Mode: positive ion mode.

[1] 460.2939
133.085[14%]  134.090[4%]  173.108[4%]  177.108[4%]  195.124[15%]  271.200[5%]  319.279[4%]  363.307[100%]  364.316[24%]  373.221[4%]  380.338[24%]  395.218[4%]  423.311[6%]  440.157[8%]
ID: Tentatively CCCCCCCCCCCCOCCOCCOCCOCCOS(=O)(=O)O or a related isomer (C20H42O8S, [M+NH4]+). Another ion of the same compound would help confirm this. Retention 6.1 min.
Annotated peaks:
  363.307 = C20H43O5+ (loss of H3NO3S)
  195.124 = C8H19O5+
  133.085 = C6H13O3+

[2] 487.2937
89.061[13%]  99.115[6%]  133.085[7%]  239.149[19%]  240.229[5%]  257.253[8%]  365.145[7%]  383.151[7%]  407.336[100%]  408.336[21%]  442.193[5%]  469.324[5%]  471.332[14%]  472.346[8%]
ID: [M+H]+ of C22H46O9S; probably C12-alkyl-5-ethoxy-sulfate, CCCCCCCCCCCCOCCOCCOCCOCCOCCOS(=O)(=O)O or a near isomer. A better scan would help confirm this. Retention 6.2 min.
Possible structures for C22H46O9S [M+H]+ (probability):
  C12-alkyl-5-ethoxy-sulfate, CCCCCCCCCCCCOCCOCCOCCOCCOCCOS(=O)(=O)O (0.70)
  something else (0.30)
Annotated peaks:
  407.336 = C22H47O6+ (loss of SO3)
  133.085 = C6H13O3+
  99.115 = C7H15+
  89.061 = C4H9O2+

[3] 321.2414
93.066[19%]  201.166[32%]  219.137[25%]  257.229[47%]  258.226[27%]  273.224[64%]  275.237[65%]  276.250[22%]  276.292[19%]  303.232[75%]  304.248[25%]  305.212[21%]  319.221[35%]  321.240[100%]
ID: Ion formula C20H33O3+; adduct and structure open. Possibly formed in the source. Retention 6.2 min.

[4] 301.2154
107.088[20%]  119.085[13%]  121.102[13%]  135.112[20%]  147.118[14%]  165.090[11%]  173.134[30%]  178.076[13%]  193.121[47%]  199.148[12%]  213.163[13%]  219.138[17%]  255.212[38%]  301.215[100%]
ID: Ion formula C20H29O2+; adduct and structure open. Retention 5.8 min.

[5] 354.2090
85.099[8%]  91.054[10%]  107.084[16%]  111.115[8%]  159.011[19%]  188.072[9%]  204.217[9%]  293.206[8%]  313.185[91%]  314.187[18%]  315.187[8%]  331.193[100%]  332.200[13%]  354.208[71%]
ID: Low-mass fragments fit 111.115 C8H15+. Retention 5.8 min.

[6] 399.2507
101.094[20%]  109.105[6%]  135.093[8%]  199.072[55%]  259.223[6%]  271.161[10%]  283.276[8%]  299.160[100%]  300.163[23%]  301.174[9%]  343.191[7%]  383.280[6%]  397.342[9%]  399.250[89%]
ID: [M+H]+ of C18H39O7P; best candidate, uncertain: Tri(butoxyethyl)phosphate, CCCCOCCOP(=O)(OCCOCCCC)OCCOCCCC. A better scan would help confirm this. Retention 6.2 min.
Possible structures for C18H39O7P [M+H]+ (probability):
  Tri(butoxyethyl)phosphate, CCCCOCCOP(=O)(OCCOCCCC)OCCOCCCC (0.59)
  tris(pentoxymethyl) phosphate, CCCCCOCOP(=O)(OCOCCCCC)OCOCCCCC (0.04)
  tris(3-propoxypropyl) phosphate, CCCOCCCOP(=O)(OCCCOCCC)OCCCOCCC (0.03)
  something else (0.34)
Annotated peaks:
  399.250 = precursor
  343.191 = C14H32O7P+ (loss of C4H8)
  301.174 = C12H30O6P+ (loss of C6H10O)
  299.160 = C12H28O6P+
  199.072 = C6H16O5P+
  101.094 = C6H13O+

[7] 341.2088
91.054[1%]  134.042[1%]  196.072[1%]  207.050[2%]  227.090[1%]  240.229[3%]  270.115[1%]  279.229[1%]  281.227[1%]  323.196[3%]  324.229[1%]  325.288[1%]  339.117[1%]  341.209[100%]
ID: Tentative composition C20H30NaO3+. A better scan would help confirm this. Retention 5.9 min.

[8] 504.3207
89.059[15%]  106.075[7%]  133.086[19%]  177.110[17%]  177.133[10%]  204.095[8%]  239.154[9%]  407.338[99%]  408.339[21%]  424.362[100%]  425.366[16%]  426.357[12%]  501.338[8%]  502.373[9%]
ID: Tentative composition C22H50NO9S+. Retention 6.2 min.
Annotated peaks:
  407.338 = C22H47O6+ (loss of H3NO3S)
  177.110 = C8H17O4+
  133.086 = C6H13O3+
  89.059 = C4H9O2+

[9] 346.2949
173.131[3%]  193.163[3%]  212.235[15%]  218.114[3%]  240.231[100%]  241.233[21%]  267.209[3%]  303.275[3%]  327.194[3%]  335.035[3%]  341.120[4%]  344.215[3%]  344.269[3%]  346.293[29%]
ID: C19H40NO4+; most likely C19H39NO4 as [M+H]+. No structure assigned. A better scan would help confirm this. Retention 6.0 min.
Possible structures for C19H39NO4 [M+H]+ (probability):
  CCCCCCCCCCCCN(C=O)CCOCCOCCO (in silico) (0.11)
  something else (0.89)
Annotated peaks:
  346.293 = precursor
  240.231 = C15H30NO+
  212.235 = C14H30N+

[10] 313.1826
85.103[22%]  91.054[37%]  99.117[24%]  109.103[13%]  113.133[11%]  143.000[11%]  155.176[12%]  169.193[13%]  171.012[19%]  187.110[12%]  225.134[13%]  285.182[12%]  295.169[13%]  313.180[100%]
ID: Low-mass fragments fit 169.193 C12H25+, 113.133 C8H17+, 109.103 C8H13+, 99.117 C7H15+, 85.103 C6H13+. Retention 5.8 min.

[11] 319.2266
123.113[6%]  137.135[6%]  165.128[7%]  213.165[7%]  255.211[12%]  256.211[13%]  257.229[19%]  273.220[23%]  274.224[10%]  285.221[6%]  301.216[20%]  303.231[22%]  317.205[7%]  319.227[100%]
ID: Ion formula C20H31O3+; adduct and structure open. Retention 5.9 min.

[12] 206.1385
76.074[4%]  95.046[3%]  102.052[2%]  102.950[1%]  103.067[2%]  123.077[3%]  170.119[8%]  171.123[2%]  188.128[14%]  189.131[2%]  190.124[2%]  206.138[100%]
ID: [M+H]+ of C9H19NO4; probably Dexpanthenol, CC(C)(CO)C(O)C(=O)NCCCO or a near isomer. Retention 5.8 min.
Possible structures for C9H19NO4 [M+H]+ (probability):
  Dexpanthenol, CC(C)(CO)C(O)C(=O)NCCCO (0.44)
  something else (0.56)
Annotated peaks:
  206.138 = precursor
  188.128 = C9H18NO3+ (loss of H2O)
  170.119 = C9H16NO2+ (loss of 2 H2O)
  76.074 = C3H10NO+

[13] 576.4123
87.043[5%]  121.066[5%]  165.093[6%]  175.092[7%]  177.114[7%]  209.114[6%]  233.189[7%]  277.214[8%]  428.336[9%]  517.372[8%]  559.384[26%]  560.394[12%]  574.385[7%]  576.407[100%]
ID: Mass differences fit NH3 to 559.384. Low-mass fragments fit 87.043 C4H7O2+. Retention 6.2 min.

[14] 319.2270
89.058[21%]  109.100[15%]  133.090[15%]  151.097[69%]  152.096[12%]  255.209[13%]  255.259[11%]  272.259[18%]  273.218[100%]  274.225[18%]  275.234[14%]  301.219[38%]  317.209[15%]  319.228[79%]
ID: C20H31O3+; most likely C20H30O3 as [M+H]+. No structure assigned. Retention 6.1 min.
Possible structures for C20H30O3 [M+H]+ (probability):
  Isosteviol, CC12CCC3C(CCC4C(C)(C(=O)O)CCCC34C)(CC1=O)C2 (0.25)
  something else (0.75)
Annotated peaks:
  319.228 = precursor
  301.219 = C20H29O2+ (loss of H2O)
  275.234 = C19H31O+ (loss of CO2)
  273.218 = C19H29O+ (loss of CH2O2)
  255.209 = C19H27+ (loss of CH2O2 + H2O)
  109.100 = C8H13+

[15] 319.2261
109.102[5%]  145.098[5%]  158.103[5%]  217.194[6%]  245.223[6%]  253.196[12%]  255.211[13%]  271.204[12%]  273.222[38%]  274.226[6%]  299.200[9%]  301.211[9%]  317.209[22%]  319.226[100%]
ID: C20H31O3+; most likely C20H30O3 as [M+H]+. No structure assigned. Retention 5.8 min.
Possible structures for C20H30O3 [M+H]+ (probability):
  Isosteviol, CC12CCC3C(CCC4C(C)(C(=O)O)CCCC34C)(CC1=O)C2 (0.30)
  Steviol, C=C1CC23CCC4C(C)(C(=O)O)CCCC4(C)C2CCC1(O)C3 (0.16)
  CC1(C(=O)O)CCCC2(C)C3CCC4CC35CC4COC(C5)C12 (0.04)
  something else (0.50)
Annotated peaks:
  319.226 = precursor
  273.222 = C19H29O+ (loss of CH2O2)
  271.204 = C19H27O+ (loss of CH4O2)
  255.211 = C19H27+ (loss of CH2O2 + H2O)
  253.196 = C19H25+ (loss of CH6O3)
  217.194 = C16H25+
  109.102 = C8H13+

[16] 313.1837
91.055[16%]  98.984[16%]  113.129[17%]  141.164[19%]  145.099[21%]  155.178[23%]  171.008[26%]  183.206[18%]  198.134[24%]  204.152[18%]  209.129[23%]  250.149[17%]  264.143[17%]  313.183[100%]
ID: Low-mass fragments fit 155.178 C11H23+, 141.164 C10H21+. Retention 5.9 min.

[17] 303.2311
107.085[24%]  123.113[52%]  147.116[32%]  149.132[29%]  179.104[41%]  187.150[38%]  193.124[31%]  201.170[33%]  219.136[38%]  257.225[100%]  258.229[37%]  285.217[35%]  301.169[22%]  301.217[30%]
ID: Mass differences fit CH2O2 to 257.225. Retention 5.7 min.

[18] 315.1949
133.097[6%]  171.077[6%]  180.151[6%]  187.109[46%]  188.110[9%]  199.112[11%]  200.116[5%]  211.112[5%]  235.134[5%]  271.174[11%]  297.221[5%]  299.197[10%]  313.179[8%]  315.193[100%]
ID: Ion formula C20H27O3+; adduct and structure open. A better scan would help confirm this. Retention 5.7 min.

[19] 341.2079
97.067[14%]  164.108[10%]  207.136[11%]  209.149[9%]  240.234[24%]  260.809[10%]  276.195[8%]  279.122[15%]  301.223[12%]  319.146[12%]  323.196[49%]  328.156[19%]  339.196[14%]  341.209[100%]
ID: Tentative composition C20H30NaO3+. A better scan would help confirm this. Retention 5.9 min.

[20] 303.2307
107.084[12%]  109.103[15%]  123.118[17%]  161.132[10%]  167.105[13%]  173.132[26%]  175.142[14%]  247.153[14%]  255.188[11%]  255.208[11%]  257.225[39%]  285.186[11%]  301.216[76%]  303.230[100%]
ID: Ion formula C20H31O2+; adduct and structure open. Retention 5.9 min.

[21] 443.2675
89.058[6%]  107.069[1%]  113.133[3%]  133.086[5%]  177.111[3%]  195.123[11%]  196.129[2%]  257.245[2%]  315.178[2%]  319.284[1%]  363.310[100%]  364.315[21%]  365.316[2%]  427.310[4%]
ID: [M+H]+ of C20H42O8S; probably CCCCCCCCCCCCOCCOCCOCCOCCOS(=O)(=O)O or a near isomer. Retention 6.1 min.
Possible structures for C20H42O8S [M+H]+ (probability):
  CCCCCCCCCCCCOCCOCCOCCOCCOS(=O)(=O)O (0.75)
  something else (0.25)
Annotated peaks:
  363.310 = C20H43O5+ (loss of SO3)
  195.123 = C8H19O5+
  133.086 = C6H13O3+
  89.058 = C4H9O2+

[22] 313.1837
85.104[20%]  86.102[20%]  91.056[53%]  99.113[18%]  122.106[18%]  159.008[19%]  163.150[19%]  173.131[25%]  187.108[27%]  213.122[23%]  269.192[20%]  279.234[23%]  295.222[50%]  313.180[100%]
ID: Mass differences fit CO2 to 269.192. Low-mass fragments fit 163.150 C12H19+. Retention 5.8 min.

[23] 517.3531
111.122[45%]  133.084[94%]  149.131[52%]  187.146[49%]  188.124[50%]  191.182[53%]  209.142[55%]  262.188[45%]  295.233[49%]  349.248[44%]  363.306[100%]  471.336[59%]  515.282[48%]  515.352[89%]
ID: Ion formula C31H49O6+; adduct and structure open. A better scan would help confirm this. Much of the strong signal is not assigned to this ion. Retention 6.1 min.

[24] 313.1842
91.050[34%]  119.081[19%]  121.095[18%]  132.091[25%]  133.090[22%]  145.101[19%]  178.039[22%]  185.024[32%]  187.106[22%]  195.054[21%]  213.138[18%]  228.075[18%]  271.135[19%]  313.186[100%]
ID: Mass differences fit C3H6 to 271.135. Low-mass fragments fit 121.095 C4H13N2O2+. Retention 5.9 min.

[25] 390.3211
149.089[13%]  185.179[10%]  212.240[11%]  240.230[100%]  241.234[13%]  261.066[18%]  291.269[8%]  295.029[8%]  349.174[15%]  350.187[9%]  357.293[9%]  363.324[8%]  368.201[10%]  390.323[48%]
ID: C21H44NO5+; most likely C21H43NO5 as [M+H]+. No structure assigned. A better scan would help confirm this. Retention 6.1 min.
Possible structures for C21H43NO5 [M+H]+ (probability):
  CCCCCCCCCCCCN(C=O)CCOCCOCCOCCO (in silico) (0.16)
  something else (0.84)
Annotated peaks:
  390.323 = precursor
  291.269 = C20H35O+ (loss of CH9NO4)
  240.230 = C15H30NO+

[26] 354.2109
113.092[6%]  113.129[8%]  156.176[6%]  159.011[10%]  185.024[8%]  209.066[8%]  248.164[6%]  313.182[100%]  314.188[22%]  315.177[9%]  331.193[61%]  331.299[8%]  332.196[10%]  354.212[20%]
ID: No confident match or formula. Retention 5.8 min.

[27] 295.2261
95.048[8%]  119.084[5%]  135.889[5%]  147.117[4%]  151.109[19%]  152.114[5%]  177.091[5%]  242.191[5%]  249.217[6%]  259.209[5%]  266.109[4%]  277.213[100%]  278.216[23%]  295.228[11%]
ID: C18H31O3+; most likely C18H30O3 as [M+H]+. No structure assigned. Retention 6.2 min.
Annotated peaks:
  295.228 = precursor
  277.213 = C18H29O2+ (loss of H2O)
  147.117 = C11H15+
  119.084 = C9H11+
  95.048 = C6H7O+

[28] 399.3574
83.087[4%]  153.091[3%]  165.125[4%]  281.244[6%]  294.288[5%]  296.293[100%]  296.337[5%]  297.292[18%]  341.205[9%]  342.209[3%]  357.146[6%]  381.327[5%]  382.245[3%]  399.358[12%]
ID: [M+H]+ of C23H46N2O3; probably pendecamaine, CCCCCCCCCCCCCCCC(=O)NCCC[N+](C)(C)CC(=O)[O-] or a near isomer. Likely class: Carboxylic acids and derivatives. Retention 5.8 min.
Possible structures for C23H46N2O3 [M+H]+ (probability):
  pendecamaine, CCCCCCCCCCCCCCCC(=O)NCCC[N+](C)(C)CC(=O)[O-] (0.78)
  something else (0.22)
Annotated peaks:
  399.358 = precursor
  297.292 = C18H37N2O+
  296.293 = C19H38NO+
  83.087 = C6H11+

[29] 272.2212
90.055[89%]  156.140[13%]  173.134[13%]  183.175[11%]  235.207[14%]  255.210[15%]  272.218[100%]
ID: C15H30NO3+; most likely C15H29NO3 as [M+H]+. No structure assigned. Retention 5.8 min.
Annotated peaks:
  272.218 = precursor
  183.175 = C12H23O+ (loss of C3H7NO2)
  173.134 = C13H17+ (loss of C2H13NO3)
  156.140 = C9H18NO+
  90.055 = C3H8NO2+

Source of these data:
Organism or sample type: Homo sapiens
Mass spectrometer: maXis
Preparation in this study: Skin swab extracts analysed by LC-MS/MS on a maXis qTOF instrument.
Material: skin swab extract
Project: skin swabs
